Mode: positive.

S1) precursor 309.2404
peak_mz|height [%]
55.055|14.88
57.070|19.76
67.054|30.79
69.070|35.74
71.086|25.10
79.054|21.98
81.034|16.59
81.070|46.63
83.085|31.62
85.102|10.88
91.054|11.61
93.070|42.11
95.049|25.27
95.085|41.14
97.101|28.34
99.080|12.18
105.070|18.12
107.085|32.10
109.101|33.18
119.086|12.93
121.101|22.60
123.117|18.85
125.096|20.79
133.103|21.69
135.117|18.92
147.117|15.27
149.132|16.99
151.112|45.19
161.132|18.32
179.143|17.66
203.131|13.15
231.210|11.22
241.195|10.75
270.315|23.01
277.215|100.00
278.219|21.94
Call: Probably FA 18:3;O methyl ester, C19H32O3, as [M+H]+. RT 331 s.
Peak formulas, by exact mass: 277.215: C18H29O2+ (loss of CH4O) | 241.195: C18H25+ (loss of CH8O3) | 231.210: C17H27+ (loss of C2H6O3) | 179.143: C12H19O+ (loss of C7H14O2) | 161.132: C12H17+ (loss of C7H16O3) | 151.112: C10H15O+ (loss of C9H18O2) | 149.132: C11H17+ (loss of C8H16O3) | 147.117: C11H15+ (loss of C8H18O3) | 135.117: C10H15+ (loss of C9H18O3) | 125.096: C8H13O+ (loss of C11H20O2) | 123.117: C9H15+ (loss of C10H18O3) | 121.101: C9H13+ (loss of C10H20O3) | 119.086: C9H11+ (loss of C10H22O3) | 109.101: C8H13+ | 107.085: C8H11+ | 105.070: C8H9+ | 99.080: C6H11O+ | 97.101: C7H13+ | 95.085: C7H11+ | 95.049: C6H7O+ | 93.070: C7H9+ | 91.054: C7H7+ | 85.102: C6H13+ | 83.085: C6H11+ | 81.070: C6H9+ | 81.034: C5H5O+ | 79.054: C6H7+ | 71.086: C5H11+ | 69.070: C5H9+ | 67.054: C5H7+ | 57.070: C4H9+ | 55.055: C4H7+

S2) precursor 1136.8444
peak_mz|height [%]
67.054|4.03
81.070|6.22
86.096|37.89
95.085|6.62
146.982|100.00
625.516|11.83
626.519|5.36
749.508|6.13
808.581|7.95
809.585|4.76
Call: Low-mass fragments fit 95.085 C7H11+, 86.096 C5H12N+, 81.070 C6H9+. RT 333 s.

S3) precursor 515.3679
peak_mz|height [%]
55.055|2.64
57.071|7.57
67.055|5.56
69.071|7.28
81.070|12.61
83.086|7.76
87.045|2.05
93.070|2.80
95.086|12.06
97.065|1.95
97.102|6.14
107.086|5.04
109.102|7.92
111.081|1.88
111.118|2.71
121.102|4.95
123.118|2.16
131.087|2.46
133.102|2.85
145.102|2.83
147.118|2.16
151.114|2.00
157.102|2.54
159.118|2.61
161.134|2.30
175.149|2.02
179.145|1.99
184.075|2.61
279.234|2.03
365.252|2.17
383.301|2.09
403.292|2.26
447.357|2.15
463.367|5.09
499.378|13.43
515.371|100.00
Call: Low-mass fragments fit 123.118 C9H15+, 111.118 C8H15+, 107.086 C8H11+, 97.102 C7H13+, 97.065 C6H9O+, 95.086 C7H11+, 93.070 C7H9+, 87.045 C4H7O2+, 83.086 C6H11+, 81.070 C6H9+, 69.071 C5H9+, 67.055 C5H7+, 57.071 C4H9+, 55.055 C4H7+. RT 334 s.

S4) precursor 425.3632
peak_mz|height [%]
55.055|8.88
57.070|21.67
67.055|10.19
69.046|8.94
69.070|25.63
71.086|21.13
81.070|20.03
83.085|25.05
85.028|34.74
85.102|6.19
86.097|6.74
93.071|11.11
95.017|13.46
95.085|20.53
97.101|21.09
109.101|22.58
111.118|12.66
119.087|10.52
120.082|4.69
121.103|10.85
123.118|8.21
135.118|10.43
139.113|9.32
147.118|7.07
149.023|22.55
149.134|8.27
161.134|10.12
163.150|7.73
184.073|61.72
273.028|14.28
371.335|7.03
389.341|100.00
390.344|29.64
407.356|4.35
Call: Precursor loses 2 H2O to 389.341. Low-mass fragments fit 109.101 C8H13+, 97.101 C7H13+, 95.085 C7H11+, 93.071 C7H9+, 86.097 C5H12N+, 85.102 C6H13+, 85.028 C4H5O2+, 83.085 C6H11+, 81.070 C6H9+, 71.086 C5H11+, 69.070 C5H9+, 69.046 C3H5N2+, 67.055 C5H7+, 57.070 C4H9+, 55.055 C4H7+. RT 330 s.

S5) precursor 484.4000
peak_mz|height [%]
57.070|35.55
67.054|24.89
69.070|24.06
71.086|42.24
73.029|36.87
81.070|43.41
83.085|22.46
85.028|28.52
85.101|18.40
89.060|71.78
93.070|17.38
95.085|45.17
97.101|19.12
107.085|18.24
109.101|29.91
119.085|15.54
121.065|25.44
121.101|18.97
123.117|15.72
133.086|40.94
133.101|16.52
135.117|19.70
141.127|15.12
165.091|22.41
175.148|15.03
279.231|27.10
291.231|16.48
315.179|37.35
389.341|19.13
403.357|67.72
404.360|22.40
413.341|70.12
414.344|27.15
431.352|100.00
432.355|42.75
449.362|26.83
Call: Tentative composition C28H54NO5+. RT 330 s.
Peak formulas, by exact mass: 449.362: C28H49O4+ (loss of H2O + NH3) | 431.352: C28H47O3+ (loss of 2 H2O + NH3) | 413.341: C28H45O2+ (loss of H9NO3) | 403.357: C27H47O2+ (loss of CH7NO3) | 389.341: C26H45O2+ (loss of C2H9NO3) | 279.231: C18H31O2+ | 175.148: C13H19+ | 165.091: C10H13O2+ | 141.127: C9H17O+ | 135.117: C10H15+ | 133.101: C10H13+ | 123.117: C9H15+ | 121.101: C9H13+ | 121.065: C8H9O+ | 119.085: C9H11+ | 109.101: C8H13+ | 107.085: C8H11+ | 97.101: C7H13+ | 95.085: C7H11+ | 93.070: C7H9+ | 85.101: C6H13+ | 85.028: C4H5O2+ | 83.085: C6H11+ | 81.070: C6H9+ | 73.029: C3H5O2+ | 71.086: C5H11+ | 69.070: C5H9+ | 67.054: C5H7+ | 57.070: C4H9+

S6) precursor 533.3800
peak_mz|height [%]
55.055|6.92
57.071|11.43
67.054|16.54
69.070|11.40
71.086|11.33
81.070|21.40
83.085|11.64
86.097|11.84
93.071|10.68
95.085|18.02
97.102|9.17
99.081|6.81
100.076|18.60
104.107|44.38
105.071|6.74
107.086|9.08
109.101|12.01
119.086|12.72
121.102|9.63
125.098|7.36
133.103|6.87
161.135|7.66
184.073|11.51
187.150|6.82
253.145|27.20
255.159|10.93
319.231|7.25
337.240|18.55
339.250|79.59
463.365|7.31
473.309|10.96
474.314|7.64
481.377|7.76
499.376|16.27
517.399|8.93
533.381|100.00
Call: Low-mass fragments fit 119.086 C9H11+, 109.101 C8H13+, 107.086 C8H11+, 104.107 C5H14NO+, 99.081 C6H11O+, 97.102 C7H13+, 95.085 C7H11+, 93.071 C7H9+, 86.097 C5H12N+, 83.085 C6H11+, 81.070 C6H9+, 71.086 C5H11+, 69.070 C5H9+, 67.054 C5H7+, 57.071 C4H9+, 55.055 C4H7+. Possible markers: 104.107 (choline). Tentative formulas, best first: C27H53N2O8+ 0.11. RT 332 s.

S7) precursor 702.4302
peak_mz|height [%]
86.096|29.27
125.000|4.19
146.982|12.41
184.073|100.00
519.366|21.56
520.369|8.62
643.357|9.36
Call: Ion formula C34H66NNaO10P+; adduct and structure open. Class: Glycerophospholipids. This scan alone may not settle the call. RT 332 s.
Peak formulas, by exact mass: 643.357: C31H57NaO10P+ (loss of C3H9N) | 146.982: C2H5NaO4P+ | 86.096: C5H12N+

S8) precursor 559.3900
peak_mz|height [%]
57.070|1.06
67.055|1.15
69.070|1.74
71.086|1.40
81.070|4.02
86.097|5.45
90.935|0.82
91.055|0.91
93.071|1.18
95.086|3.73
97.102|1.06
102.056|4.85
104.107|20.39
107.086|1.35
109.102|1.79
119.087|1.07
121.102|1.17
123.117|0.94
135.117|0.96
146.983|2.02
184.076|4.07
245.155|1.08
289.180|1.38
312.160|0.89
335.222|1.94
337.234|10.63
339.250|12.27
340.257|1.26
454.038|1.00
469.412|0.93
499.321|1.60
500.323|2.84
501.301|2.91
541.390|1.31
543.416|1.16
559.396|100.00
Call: Low-mass fragments fit 107.086 C8H11+, 104.107 C5H14NO+, 102.056 C4H8NO2+, 97.102 C7H13+, 95.086 C7H11+, 93.071 C7H9+, 86.097 C5H12N+, 81.070 C6H9+, 71.086 C5H11+, 69.070 C5H9+, 67.055 C5H7+, 57.070 C4H9+. Possible markers: 104.107 (choline). RT 333 s.

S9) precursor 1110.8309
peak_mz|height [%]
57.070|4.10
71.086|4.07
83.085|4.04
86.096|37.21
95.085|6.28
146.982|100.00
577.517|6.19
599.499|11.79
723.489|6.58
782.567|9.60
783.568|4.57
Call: Low-mass fragments fit 95.085 C7H11+, 86.096 C5H12N+. RT 333 s.

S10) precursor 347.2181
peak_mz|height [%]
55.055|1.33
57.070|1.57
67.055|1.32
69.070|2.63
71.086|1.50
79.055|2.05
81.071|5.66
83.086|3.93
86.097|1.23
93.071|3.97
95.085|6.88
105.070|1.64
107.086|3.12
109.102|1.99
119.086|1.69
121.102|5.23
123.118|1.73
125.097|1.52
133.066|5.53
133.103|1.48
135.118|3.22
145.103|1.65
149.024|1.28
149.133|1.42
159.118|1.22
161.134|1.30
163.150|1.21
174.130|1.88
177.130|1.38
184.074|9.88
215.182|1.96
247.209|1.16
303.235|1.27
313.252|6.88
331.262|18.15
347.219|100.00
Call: Low-mass fragments fit 149.133 C11H17+, 125.097 C8H13O+, 123.118 C9H15+, 119.086 C9H11+, 109.102 C8H13+, 107.086 C8H11+, 105.070 C8H9+, 95.085 C7H11+, 93.071 C7H9+, 86.097 C5H12N+, 83.086 C6H11+, 81.071 C6H9+, 79.055 C6H7+, 71.086 C5H11+, 69.070 C5H9+, 67.055 C5H7+, 57.070 C4H9+, 55.055 C4H7+. RT 324 s.

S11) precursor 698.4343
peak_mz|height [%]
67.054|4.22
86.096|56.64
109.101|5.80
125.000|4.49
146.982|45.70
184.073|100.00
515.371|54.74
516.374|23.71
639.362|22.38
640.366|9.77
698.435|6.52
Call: Tentative composition C35H66NNaO9P+. Class: Glycerophospholipids. This scan alone may not settle the call. RT 330 s.
Peak formulas, by exact mass: 698.435: C35H66NNaO9P+ precursor | 639.362: C32H57NaO9P+ (loss of C3H9N) | 146.982: C2H5NaO4P+ | 109.101: C8H13+ | 86.096: C5H12N+ | 67.054: C5H7+

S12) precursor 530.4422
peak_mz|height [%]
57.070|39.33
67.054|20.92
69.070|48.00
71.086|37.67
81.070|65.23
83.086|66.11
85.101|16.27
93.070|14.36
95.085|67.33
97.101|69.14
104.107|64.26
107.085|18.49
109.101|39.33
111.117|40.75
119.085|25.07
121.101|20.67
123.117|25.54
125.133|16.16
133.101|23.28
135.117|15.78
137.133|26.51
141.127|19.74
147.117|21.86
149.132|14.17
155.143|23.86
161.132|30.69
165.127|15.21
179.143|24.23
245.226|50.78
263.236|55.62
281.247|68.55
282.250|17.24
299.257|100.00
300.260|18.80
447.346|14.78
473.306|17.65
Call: Tentative formulas, best first: C30H60NO6+ 0.78. Under C30H60NO6+: main product ions: 299.257 C18H35O3+, 281.247 C18H33O2+, 263.236 C18H31O+, 245.226 C18H29+, 179.143 C12H19O+, 165.127 C11H17O+, 161.132 C12H17+, 155.143 C10H19O+, 149.132 C11H17+, 147.117 C11H15+, 141.127 C9H17O+, 137.133 C10H17+, 135.117 C10H15+, 133.101 C10H13+, 125.133 C9H17+, 123.117 C9H15+, 121.101 C9H13+, 119.085 C9H11+, 111.117 C8H15+, 109.101 C8H13+, 107.085 C8H11+, 97.101 C7H13+, 95.085 C7H11+, 93.070 C7H9+, 85.101 C6H13+, 83.086 C6H11+, 81.070 C6H9+, 71.086 C5H11+, 69.070 C5H9+, 67.054 C5H7+, 57.070 C4H9+. RT 336 s.

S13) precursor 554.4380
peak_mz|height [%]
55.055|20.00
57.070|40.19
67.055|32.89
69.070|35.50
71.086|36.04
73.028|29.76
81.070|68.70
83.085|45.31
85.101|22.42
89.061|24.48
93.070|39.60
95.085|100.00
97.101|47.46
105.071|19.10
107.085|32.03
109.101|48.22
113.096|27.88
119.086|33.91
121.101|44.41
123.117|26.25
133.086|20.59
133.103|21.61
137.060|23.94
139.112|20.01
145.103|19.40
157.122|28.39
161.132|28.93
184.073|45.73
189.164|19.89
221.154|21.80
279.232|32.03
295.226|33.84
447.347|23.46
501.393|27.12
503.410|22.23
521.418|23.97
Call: Low-mass fragments fit 161.132 C12H17+, 139.112 C9H15O+, 123.117 C9H15+, 121.101 C9H13+, 119.086 C9H11+, 109.101 C8H13+, 107.085 C8H11+, 97.101 C7H13+, 95.085 C7H11+, 93.070 C7H9+, 89.061 C4H9O2+, 85.101 C6H13+, 83.085 C6H11+, 81.070 C6H9+, 73.028 C3H5O2+, 71.086 C5H11+, 69.070 C5H9+, 67.055 C5H7+, 57.070 C4H9+, 55.055 C4H7+. Possible markers: 89.061 (polyethylene glycol unit). RT 335 s.

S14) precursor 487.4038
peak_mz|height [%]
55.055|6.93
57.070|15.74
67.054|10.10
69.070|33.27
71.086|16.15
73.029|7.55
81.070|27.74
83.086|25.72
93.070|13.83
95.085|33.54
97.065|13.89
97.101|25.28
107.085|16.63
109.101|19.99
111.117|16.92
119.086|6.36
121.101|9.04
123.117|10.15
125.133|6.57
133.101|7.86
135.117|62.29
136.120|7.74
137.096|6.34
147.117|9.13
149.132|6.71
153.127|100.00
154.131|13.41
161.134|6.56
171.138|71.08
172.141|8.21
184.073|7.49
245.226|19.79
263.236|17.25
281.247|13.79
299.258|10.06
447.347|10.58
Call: Low-mass fragments fit 149.132 C11H17+, 147.117 C11H15+, 135.117 C10H15+, 133.101 C10H13+, 125.133 C9H17+, 123.117 C9H15+, 121.101 C9H13+, 119.086 C9H11+, 111.117 C8H15+, 109.101 C8H13+, 107.085 C8H11+, 97.101 C7H13+, 95.085 C7H11+, 93.070 C7H9+, 83.086 C6H11+, 81.070 C6H9+, 73.029 C3H5O2+, 71.086 C5H11+, 69.070 C5H9+, 67.054 C5H7+, 57.070 C4H9+, 55.055 C4H7+. RT 331 s.

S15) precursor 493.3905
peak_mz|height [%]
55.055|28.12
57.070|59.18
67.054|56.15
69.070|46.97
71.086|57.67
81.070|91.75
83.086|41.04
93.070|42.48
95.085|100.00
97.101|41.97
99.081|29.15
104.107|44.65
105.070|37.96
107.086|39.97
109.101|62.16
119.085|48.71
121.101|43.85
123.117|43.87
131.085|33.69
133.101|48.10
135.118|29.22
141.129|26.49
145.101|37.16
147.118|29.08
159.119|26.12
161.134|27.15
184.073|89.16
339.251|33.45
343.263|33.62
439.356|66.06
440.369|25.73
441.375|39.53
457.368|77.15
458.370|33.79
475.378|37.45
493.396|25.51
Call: Precursor loses 2 H2O to 457.368. Low-mass fragments fit 145.101 C11H13+, 133.101 C10H13+, 131.085 C10H11+, 123.117 C9H15+, 121.101 C9H13+, 119.085 C9H11+, 109.101 C8H13+, 107.086 C8H11+, 105.070 C8H9+, 104.107 C5H14NO+, 99.081 C6H11O+, 97.101 C7H13+, 95.085 C7H11+, 93.070 C7H9+, 83.086 C6H11+, 81.070 C6H9+, 71.086 C5H11+, 69.070 C5H9+, 67.054 C5H7+, 57.070 C4H9+, 55.055 C4H7+. Possible markers: 104.107 (choline). RT 333 s.

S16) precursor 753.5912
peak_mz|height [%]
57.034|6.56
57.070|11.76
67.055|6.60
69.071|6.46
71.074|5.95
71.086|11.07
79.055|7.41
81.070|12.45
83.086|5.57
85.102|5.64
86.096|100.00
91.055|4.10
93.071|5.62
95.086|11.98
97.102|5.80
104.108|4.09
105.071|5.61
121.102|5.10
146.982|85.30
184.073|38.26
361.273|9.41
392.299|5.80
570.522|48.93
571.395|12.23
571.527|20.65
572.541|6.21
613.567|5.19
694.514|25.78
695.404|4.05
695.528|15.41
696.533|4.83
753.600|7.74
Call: Probably SM 36:1;O2, C41H83N2O6P, as [M+Na]+. RT 334 s.
Peak formulas, by exact mass: 694.514: C38H74NNaO6P+ (loss of C3H9N) | 572.541: C38H70NO2+ (loss of C3H13NNaO4P) | 146.982: C2H5NaO4P+ | 105.071: C8H9+ | 104.108: C5H14NO+ | 97.102: C7H13+ | 95.086: C7H11+ | 93.071: C7H9+ | 91.055: C7H7+ | 86.096: C5H12N+ | 85.102: C6H13+ | 83.086: C6H11+ | 81.070: C6H9+ | 79.055: C6H7+ | 71.086: C5H11+ | 69.071: C5H9+ | 67.055: C5H7+ | 57.070: C4H9+ | 57.034: C3H5O+

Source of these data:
Organism: Homo sapiens
Instrument: Q Exactive
Preparation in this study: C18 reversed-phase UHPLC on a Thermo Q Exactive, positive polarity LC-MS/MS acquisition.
Material: blood plasma
Method: C18 RP-UHPLC, positive mode, Q Exactive
Study: ONR HumanStudy
Accession: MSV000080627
